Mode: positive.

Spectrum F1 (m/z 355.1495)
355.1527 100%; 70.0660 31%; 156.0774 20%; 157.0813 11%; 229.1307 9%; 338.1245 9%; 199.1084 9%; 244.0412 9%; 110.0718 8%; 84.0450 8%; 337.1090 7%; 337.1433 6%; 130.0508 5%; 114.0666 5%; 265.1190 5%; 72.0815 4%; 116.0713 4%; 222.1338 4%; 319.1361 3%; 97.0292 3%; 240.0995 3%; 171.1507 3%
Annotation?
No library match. No confident formula. Neutral losses: NH3 to 338.1245. Fragments with one fitting formula: 171.1507 C9H19N2O+, 156.0774 C6H10N3O2+, 130.0508 C5H8NO3+, 116.0713 C5H10NO2+, 114.0666 C4H8N3O+, 110.0718 C5H8N3+, 97.0292 C5H5O2+, 84.0450 C4H6NO+, 72.0815 C4H10N+, 70.0660 C4H8N+. Commonly read as 110.0718 (histidine immonium), 84.0450 (glutamate or glutamine fragment), 70.0660 (proline immonium), though other structures fit. Observed at 163 s.

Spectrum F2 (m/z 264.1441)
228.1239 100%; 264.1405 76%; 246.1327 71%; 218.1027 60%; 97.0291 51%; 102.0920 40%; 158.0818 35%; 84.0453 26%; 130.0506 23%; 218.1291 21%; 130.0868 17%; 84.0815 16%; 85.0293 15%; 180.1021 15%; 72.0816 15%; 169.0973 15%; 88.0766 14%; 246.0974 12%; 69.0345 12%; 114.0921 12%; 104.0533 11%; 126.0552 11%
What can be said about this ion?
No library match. No confident formula. Neutral losses: 2 H2O to 228.1239, C2H6O to 218.1027, C6H10O5 to 102.0920, C6H12O6 to 84.0815. Fragments with one fitting formula: 158.0818 C7H12NO3+, 130.0868 C6H12NO2+, 130.0506 C5H8NO3+, 114.0921 C6H12NO+, 102.0920 C5H12NO+, 88.0766 C4H10NO+, 85.0293 C4H5O2+, 84.0815 C5H10N+, 84.0453 C4H6NO+, 72.0816 C4H10N+. Commonly read as 84.0815 (lysine or pipecolate immonium), 84.0453 (glutamate or glutamine fragment), though other structures fit. Observed at 162 s.

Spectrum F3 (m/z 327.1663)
156.0773 100% C6H10N3O2+; 152.0823 50% C7H10N3O+; 110.0719 37% C5H8N3+; 144.1024 36% C7H14NO2+; 180.0780 28% C8H10N3O2+; 309.1116 11%; 98.9848 11%; 155.0107 10%; 199.0185 7%; 291.0990 7%; 279.0989 6%; 180.1025 5% C10H14NO2+; 249.0876 5% C12H13N2O4+ (C2H10N2O lost); 310.1326 5%; 309.1474 4%; 234.9786 4%; 130.0507 4% C5H8NO3+; 97.0290 4%; 166.0619 4%; 70.0660 4%; 173.0213 3%; 84.0452 3%
Best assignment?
Ion formula probably C14H23N4O5+. Confidence 0.56. Observed at 162 s.

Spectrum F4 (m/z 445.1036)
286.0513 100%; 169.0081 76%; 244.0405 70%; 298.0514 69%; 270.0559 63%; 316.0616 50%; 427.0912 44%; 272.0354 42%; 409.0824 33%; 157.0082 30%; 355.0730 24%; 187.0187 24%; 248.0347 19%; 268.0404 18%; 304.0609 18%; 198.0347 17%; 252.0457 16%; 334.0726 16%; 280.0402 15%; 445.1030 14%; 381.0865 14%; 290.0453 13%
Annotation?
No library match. No confident formula. Neutral losses: C5H7NO3 to 316.0616. Observed at 164 s.

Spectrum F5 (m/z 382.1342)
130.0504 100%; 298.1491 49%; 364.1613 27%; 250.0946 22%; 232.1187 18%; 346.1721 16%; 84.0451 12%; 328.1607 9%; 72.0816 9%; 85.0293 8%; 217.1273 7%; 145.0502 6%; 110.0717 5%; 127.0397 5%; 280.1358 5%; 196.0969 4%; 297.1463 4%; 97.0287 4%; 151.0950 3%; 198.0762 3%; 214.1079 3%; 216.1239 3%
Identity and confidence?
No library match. No confident formula. Fragments with one fitting formula: 145.0502 C6H9O4+, 130.0504 C5H8NO3+, 85.0293 C4H5O2+, 84.0451 C4H6NO+, 72.0816 C4H10N+. Observed at 165 s.

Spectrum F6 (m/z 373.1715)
70.0659 100% C4H8N+; 226.1195 29% C10H16N3O3+; 258.1092 27% C10H16N3O5+; 259.0927 22% C10H15N2O6+; 115.0871 18% C5H11N2O+; 198.1243 15% C9H16N3O2+; 373.1700 11% precursor; 276.1197 11% C10H18N3O6+ (C5H7NO lost); 241.0830 8% C10H13N2O5+; 356.1440 8%; 141.1026 8% C7H13N2O+; 169.0977 8% C8H13N2O2+; 355.1122 4%; 84.0452 4%; 187.0720 4%; 180.1024 4%; 130.0500 4%; 97.0293 3%; 201.0875 3%; 199.1080 3%; 157.0616 2%; 162.0920 2%
Identity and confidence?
Tentatively Pro-Gln-Glu, NC(=O)CCC(NC(=O)C1CCCN1)C(=O)NC(CCC(=O)O)C(=O)O or a related isomer (C15H24N4O7, [M+H]+). Confidence 0.50. Observed at 163 s.

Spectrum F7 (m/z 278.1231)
260.1129 100%; 130.0867 60% C6H12NO2+; 242.1029 56% C11H16NO5+ (2 H2O lost); 232.0820 54% C9H14NO6+ (C2H6O lost); 131.0903 54%; 97.0291 40% C5H5O2+; 116.1075 39% C6H14NO+; 81.0342 35% C5H5O+; 232.1181 29% C10H18NO5+ (CH2O2 lost); 135.0277 27%; 84.0451 20% C4H6NO+; 130.0503 19% C5H8NO3+; 143.0585 18%; 214.0700 17%; 127.0395 17% C6H7O3+; 128.0712 16% C6H10NO2+; 260.1487 15%; 214.1104 15%; 260.0776 15%; 184.0602 15%; 116.0713 14% C5H10NO2+; 164.0713 14% C9H10NO2+
Annotation?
C11H20NO7+; most likely C11H19NO7 as [M+H]+. No structure assigned. Confidence 0.91. Observed at 162 s.

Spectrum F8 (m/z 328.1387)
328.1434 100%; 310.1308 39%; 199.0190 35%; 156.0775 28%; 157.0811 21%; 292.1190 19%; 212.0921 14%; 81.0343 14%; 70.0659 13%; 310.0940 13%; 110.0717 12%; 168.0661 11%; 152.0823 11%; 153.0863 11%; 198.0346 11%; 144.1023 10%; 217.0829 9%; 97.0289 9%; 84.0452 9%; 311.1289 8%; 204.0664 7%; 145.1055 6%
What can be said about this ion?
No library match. No confident formula. Neutral losses: H2O to 310.1308, 2 H2O to 292.1190. Fragments with one fitting formula: 168.0661 C8H10NO3+, 156.0775 C6H10N3O2+, 152.0823 C7H10N3O+, 144.1023 C7H14NO2+, 110.0717 C5H8N3+, 97.0289 C5H5O2+, 84.0452 C4H6NO+, 81.0343 C5H5O+, 70.0659 C4H8N+. Commonly read as 110.0717 (histidine immonium), 84.0452 (glutamate or glutamine fragment), 70.0659 (proline immonium), though other structures fit. Observed at 164 s.

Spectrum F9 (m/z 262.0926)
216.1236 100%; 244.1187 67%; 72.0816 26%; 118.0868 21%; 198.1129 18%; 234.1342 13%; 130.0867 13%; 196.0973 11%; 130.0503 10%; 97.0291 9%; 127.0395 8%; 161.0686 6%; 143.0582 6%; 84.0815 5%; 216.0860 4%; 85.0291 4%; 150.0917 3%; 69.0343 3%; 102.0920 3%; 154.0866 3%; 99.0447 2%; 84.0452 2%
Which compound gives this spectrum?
Ion formula probably C10H16NO7+. This ion alone may not settle the call. Some main peaks are unassigned, so the spectrum may be mixed. Observed at 163 s.

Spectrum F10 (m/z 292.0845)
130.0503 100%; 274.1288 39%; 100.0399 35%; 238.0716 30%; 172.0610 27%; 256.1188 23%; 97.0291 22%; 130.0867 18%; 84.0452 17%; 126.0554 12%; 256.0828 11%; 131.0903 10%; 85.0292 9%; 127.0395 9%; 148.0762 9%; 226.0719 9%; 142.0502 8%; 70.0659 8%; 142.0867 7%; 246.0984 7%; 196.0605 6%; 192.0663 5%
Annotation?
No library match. No confident formula. Fragments with one fitting formula: 142.0867 C7H12NO2+, 142.0502 C6H8NO3+, 130.0867 C6H12NO2+, 130.0503 C5H8NO3+, 127.0395 C6H7O3+, 126.0554 C6H8NO2+, 100.0399 C4H6NO2+, 97.0291 C5H5O2+, 85.0292 C4H5O2+, 84.0452 C4H6NO+, 70.0659 C4H8N+. Commonly read as 84.0452 (glutamate or glutamine fragment), though other structures fit. Observed at 164 s.

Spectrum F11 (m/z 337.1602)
238.0717 100% C11H12NO5+ (C2H13NO3 lost); 256.0821 82% C11H14NO6+ (C2H11NO2 lost); 130.0504 78% C5H8NO3+; 274.0930 74% C11H16NO7+ (C2H9NO lost); 226.0717 57% C10H12NO5+; 97.0291 32% C5H5O2+; 127.0395 15% C6H7O3+; 291.1354 14%; 142.0502 11% C6H8NO3+; 81.0342 10% C5H5O+; 176.0827 8%; 85.0293 8% C4H5O2+; 84.0816 7% C5H10N+; 129.0185 7% C5H5O4+; 109.0289 6% C6H5O2+; 204.1235 6% C9H18NO4+; 84.0452 5% C4H6NO+; 69.0343 5% C4H5O+; 213.1241 5% C10H17N2O3+; 180.0667 4% C9H10NO3+; 293.1509 4%; 70.0659 4% C4H8N+
Which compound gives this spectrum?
Ion formula probably C13H25N2O8+. Confidence 0.72. Observed at 164 s.

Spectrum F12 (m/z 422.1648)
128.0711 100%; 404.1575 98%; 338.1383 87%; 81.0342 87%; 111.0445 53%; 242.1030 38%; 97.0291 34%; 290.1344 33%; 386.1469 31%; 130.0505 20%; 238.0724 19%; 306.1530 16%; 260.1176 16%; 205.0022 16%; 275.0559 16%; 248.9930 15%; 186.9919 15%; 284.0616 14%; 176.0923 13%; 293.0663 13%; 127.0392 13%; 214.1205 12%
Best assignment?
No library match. No confident formula. Neutral losses: C6H12O6 to 242.1030. Fragments with one fitting formula: 130.0505 C5H8NO3+, 128.0711 C6H10NO2+, 127.0392 C6H7O3+, 111.0445 C6H7O2+, 97.0291 C5H5O2+, 81.0342 C5H5O+. Observed at 164 s.

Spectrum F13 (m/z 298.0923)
169.0079 100%; 298.0936 62% precursor; 280.1230 50%; 252.0874 40% C12H14NO5+ (CH2O2 lost); 136.0623 39%; 187.0191 38%; 84.0451 31% C4H6NO+; 252.0462 31%; 70.0658 31% C4H8N+; 151.0957 30%; 187.0719 26%; 130.0505 26% C5H8NO3+; 234.0788 26%; 97.0291 25% C5H5O2+; 150.0919 25% C9H12NO+; 111.0444 25% C6H7O2+; 109.0291 22% C6H5O2+; 87.0447 22% C4H7O2+; 81.0343 21% C5H5O+; 213.1239 20%; 280.0828 19% C13H14NO6+ (H2O lost); 262.1083 18%
Best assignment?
Ion formula probably C13H16NO7+. Confidence 0.54. Observed at 163 s.

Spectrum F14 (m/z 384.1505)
366.1397 100% C14H24NO10+ (H2O lost); 110.0719 95%; 156.0775 58%; 251.1393 58%; 152.0821 55%; 130.0505 31% C5H8NO3+; 180.0779 30%; 84.0452 29% C4H6NO+; 97.0291 28% C5H5O2+; 348.1299 27% C14H22NO9+ (2 H2O lost); 255.9910 25%; 213.0979 19% C7H17O7+; 96.0446 17% C5H6NO+; 271.1037 17% C9H19O9+; 85.0292 17% C4H5O2+; 127.0392 17% C6H7O3+; 192.0657 16% C10H10NO3+; 238.0709 15%; 226.9874 14%; 84.0814 14% C5H10N+; 174.0763 13% C7H12NO4+; 300.1090 13% C13H18NO7+ (CH8O4 lost)
What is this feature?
Ion formula probably C14H26NO11+. This ion alone may not settle the call. Confidence 0.64. Observed at 162 s.

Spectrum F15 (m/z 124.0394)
124.0397 100% precursor; 112.0399 11%; 96.0451 5% C5H6NO+ (CO lost); 122.0242 4%; 79.0550 4%; 96.0814 4%; 107.0496 2%; 80.0503 2% C5H6N+ (CO2 lost); 83.0499 2%; 81.0707 1%; 94.0293 1% C5H4NO+ (CH2O lost); 82.0659 1%; 78.0345 1% C5H4N+ (CH2O2 lost); 106.0660 1%; 68.0502 1% C4H6N+ (C2O2 lost); 97.0289 1% C5H5O2+ (HCN lost)
Annotation?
C6H6NO2+; most likely C6H5NO2 as [M+H]+. No structure assigned. A better scan would help confirm this. Confidence 0.74. Observed at 164 s.

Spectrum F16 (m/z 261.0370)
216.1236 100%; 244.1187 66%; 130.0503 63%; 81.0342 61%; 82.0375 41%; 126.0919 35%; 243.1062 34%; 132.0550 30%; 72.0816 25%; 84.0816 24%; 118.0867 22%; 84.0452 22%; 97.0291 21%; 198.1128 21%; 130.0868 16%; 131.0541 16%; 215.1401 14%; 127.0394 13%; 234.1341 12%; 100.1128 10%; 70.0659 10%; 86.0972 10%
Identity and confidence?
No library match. No confident formula. Fragments with one fitting formula: 130.0503 C5H8NO3+, 127.0394 C6H7O3+, 97.0291 C5H5O2+, 81.0342 C5H5O+. Observed at 163 s.

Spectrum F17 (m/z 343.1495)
343.1514 100% precursor; 212.0675 29%; 232.0403 20%; 279.1345 18% C14H19N2O4+ (CH2O2 + H2O lost); 130.0501 18% C5H8NO3+; 297.0681 15%; 97.0291 15% C5H5O2+; 182.0821 14% C9H12NO3+; 81.0344 13% C5H5O+; 250.0503 13%; 186.0083 12%; 70.0660 12% C4H8N+; 325.1473 11%; 326.1255 9% C15H20NO7+ (NH3 lost); 150.0915 9% C9H12NO+; 84.0453 9% C4H6NO+; 297.1103 9% C13H17N2O6+ (C2H6O lost); 325.1071 8%; 217.1558 8%; 127.0392 7% C6H7O3+; 315.0512 7%; 167.9973 6%
Which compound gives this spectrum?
Composition C15H23N2O7+; not identified further. This ion alone may not settle the call. Confidence 0.93. Observed at 166 s.

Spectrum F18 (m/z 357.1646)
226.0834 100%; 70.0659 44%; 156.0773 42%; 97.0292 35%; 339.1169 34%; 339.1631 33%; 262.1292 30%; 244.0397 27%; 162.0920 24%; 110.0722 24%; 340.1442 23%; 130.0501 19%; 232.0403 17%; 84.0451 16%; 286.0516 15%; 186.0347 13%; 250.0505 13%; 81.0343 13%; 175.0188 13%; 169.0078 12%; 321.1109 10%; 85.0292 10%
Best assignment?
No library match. No confident formula. Fragments with one fitting formula: 156.0773 C6H10N3O2+, 130.0501 C5H8NO3+, 97.0292 C5H5O2+, 85.0292 C4H5O2+, 84.0451 C4H6NO+, 81.0343 C5H5O+, 70.0659 C4H8N+. Commonly read as 84.0451 (glutamate or glutamine fragment), 70.0659 (proline immonium), though other structures fit. Observed at 162 s.

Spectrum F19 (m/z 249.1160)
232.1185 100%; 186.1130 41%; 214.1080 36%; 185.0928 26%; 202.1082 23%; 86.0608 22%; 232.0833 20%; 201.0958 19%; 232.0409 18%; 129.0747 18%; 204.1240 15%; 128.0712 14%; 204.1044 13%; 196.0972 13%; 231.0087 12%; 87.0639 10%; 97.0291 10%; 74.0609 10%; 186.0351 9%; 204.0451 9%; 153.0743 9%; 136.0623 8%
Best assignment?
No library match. No confident formula. Observed at 164 s.

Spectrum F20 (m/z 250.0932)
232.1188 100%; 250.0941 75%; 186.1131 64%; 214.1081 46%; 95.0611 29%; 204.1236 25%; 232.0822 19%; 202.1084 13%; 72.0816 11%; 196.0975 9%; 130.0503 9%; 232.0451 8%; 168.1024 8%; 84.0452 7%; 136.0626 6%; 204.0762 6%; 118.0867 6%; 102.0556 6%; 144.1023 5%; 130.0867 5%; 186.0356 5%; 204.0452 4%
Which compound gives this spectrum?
Ion formula probably C9H16NO7+. This ion alone may not settle the call. Some main peaks are unassigned, so the spectrum may be mixed. Observed at 161 s.

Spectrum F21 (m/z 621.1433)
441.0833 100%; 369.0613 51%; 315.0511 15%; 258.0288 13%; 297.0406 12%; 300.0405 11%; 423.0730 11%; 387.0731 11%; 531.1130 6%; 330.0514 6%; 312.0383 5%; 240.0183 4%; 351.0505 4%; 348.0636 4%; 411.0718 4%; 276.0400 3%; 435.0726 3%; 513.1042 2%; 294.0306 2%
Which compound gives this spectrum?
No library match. No confident formula. Neutral losses: C6H12O6 to 441.0833, C12H20O10 to 297.0406. Observed at 163 s.

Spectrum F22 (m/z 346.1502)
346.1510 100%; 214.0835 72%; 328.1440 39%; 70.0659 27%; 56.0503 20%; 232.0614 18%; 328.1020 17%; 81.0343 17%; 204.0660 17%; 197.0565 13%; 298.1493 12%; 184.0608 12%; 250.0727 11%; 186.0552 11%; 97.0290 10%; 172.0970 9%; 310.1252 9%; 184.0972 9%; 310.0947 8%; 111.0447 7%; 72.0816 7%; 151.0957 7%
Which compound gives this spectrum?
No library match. No confident formula. Neutral losses: CH4S to 298.1493, C6H10O5 to 184.0972. Fragments with one fitting formula: 111.0447 C6H7O2+, 97.0290 C5H5O2+, 81.0343 C5H5O+, 72.0816 C4H10N+, 70.0659 C4H8N+, 56.0503 C3H6N+. Commonly read as 70.0659 (proline immonium), though other structures fit. Observed at 162 s.

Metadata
Source given for the study: cereal vinegar sediment (food)
MS platform: Q Exactive HF-X
Preparation in this study: 100 mg sediment extracted with 80% methanol containing 2-chlorophenylalanine, bead grinding, ultrasonication, centrifugation, 0.22 um filtration. Vanquish UHPLC, HSS T3 column, Q Exactive HF-X, positive mode, DDA HCD.
Study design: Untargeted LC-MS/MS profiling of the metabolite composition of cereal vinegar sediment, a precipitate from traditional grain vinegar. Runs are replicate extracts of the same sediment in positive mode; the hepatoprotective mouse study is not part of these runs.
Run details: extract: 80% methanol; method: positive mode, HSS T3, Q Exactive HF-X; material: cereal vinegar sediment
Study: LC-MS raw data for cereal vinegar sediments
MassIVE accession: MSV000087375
